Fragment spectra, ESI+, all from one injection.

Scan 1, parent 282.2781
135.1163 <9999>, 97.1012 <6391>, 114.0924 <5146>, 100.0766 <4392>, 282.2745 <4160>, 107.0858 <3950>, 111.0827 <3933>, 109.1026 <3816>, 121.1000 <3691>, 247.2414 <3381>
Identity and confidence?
Composition C18H36NO+; not identified further. (p = 1.00). Retention 7.2 min.
Peak formulas, by exact mass: m/z 97.1012 C7H13+; m/z 100.0766 C5H10NO+; m/z 107.0858 C8H11+; m/z 114.0924 C6H12NO+; m/z 121.1000 C9H13+; m/z 135.1163 C10H15+; m/z 247.2414 C18H31+ (loss of H2O + NH3)

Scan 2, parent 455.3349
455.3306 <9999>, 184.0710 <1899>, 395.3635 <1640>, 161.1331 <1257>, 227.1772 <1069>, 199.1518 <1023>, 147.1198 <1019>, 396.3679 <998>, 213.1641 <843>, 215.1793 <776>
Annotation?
Small ions: 161.1331 C12H17+. Retention 7.5 min.

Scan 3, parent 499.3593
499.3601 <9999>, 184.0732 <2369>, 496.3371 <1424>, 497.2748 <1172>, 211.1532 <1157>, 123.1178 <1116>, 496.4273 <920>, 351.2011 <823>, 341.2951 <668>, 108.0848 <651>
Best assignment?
Small ions: 123.1178 C9H15+. Retention 7.5 min.

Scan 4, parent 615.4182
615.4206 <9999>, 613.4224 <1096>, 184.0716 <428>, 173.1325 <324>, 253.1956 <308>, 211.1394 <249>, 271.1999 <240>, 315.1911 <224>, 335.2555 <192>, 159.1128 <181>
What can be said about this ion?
Small ions: 173.1325 C13H17+. Retention 7.5 min.

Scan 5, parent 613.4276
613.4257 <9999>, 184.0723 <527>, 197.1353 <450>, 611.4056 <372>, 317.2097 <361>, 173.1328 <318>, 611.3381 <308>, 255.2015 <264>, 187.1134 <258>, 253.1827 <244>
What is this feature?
Small ions: 173.1328 C13H17+. Retention 7.6 min.

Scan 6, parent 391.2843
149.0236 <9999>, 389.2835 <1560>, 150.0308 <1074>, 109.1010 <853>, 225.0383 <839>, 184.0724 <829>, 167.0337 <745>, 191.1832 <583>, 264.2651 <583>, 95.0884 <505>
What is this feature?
C24H39O4+; most likely C24H38O4 as [M+H]+. No structure assigned. (p = 0.77). Retention 8.1 min.
Candidates for C24H38O4 [M+H]+, with the chance of each: Dioctyl Phthalate, CCCCCCCCOC(=O)c1ccccc1C(=O)OCCCCCCCC: 6%; 2-hexadecoxycarbonylbenzoic acid, CCCCCCCCCCCCCCCCOC(=O)c1ccccc1C(=O)O: 4%; other: 90%
Peak formulas, by exact mass: m/z 109.1010 C8H13+; m/z 149.0236 C8H5O3+; m/z 150.0308 C8H6O3+•; m/z 167.0337 C8H7O4+

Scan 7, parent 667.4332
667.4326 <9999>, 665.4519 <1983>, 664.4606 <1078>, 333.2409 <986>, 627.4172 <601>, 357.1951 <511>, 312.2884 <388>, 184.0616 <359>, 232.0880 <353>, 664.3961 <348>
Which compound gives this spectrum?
No confident match or formula. Retention 8.5 min.

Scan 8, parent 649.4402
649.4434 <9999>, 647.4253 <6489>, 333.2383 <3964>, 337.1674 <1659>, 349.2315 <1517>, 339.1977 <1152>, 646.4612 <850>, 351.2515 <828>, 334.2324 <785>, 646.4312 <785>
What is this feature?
Tentative composition C39H62NaO6+. Another ion of the same compound would help confirm this. Retention 8.6 min.

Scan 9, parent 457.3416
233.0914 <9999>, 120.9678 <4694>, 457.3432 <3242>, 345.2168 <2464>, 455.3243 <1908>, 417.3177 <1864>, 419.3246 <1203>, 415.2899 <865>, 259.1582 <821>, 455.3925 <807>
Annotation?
[M+Na]+ of C24H51O4P; probably Tris(2-ethylhexyl)phosphate, CCCCC(CC)COP(=O)(OCC(CC)CCCC)OCC(CC)CCCC or a near isomer. (p = 0.82). Retention 8.7 min.
Candidates for C24H51O4P [M+Na]+, with the chance of each: Tris(2-ethylhexyl)phosphate, CCCCC(CC)COP(=O)(OCC(CC)CCCC)OCC(CC)CCCC: 45%; other: 55%
Peak formulas, by exact mass: m/z 233.0914 C8H19NaO4P+; m/z 345.2168 C16H35NaO4P+; m/z 457.3432 precursor

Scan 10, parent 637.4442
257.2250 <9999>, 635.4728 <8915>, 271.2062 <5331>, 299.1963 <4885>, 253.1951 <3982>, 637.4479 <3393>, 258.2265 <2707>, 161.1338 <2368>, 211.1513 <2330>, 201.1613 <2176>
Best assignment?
No annotation. Retention 8.9 min.

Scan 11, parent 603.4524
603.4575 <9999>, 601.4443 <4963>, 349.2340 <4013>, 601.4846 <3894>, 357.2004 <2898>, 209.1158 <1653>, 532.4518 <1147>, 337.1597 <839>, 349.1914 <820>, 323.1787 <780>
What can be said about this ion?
Unknown. Retention 8.9 min.

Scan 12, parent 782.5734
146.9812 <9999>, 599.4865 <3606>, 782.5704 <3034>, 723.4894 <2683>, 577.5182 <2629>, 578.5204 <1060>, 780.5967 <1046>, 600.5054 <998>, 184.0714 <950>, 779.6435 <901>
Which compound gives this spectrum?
Tentative composition C44H81NO8P+. This scan alone may not settle the call. Retention 10.1 min.

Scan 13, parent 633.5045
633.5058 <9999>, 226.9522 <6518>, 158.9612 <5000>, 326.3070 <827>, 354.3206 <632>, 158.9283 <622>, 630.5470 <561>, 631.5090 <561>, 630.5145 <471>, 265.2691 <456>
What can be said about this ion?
Reads as inorganic or metal-containing ion. This scan alone may not settle the call. (p = 0.61). Retention 10.8 min.

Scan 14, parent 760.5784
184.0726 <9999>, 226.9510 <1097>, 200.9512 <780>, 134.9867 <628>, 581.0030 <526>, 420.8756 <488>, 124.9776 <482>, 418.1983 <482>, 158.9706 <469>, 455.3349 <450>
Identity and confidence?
C42H83NO8P+; most likely C42H82NO8P as [M+H]+. No structure assigned. (p = 0.90). Retention 11.6 min.
Peak formulas, by exact mass: m/z 184.0726 C5H15NO4P+

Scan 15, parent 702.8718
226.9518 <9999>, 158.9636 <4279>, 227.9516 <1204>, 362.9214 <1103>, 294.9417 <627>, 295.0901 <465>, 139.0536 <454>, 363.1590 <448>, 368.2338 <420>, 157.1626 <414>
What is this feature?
Likely salt cluster ion: C10O10F15Na6+. (p = 0.64). Retention 11.7 min.

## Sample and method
Source given for the study: animalia
Mass spectrometer: maXis
Preparation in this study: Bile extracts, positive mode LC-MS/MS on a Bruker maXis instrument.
Method: positive mode LC-MS/MS, maXis
Material: bile
Title: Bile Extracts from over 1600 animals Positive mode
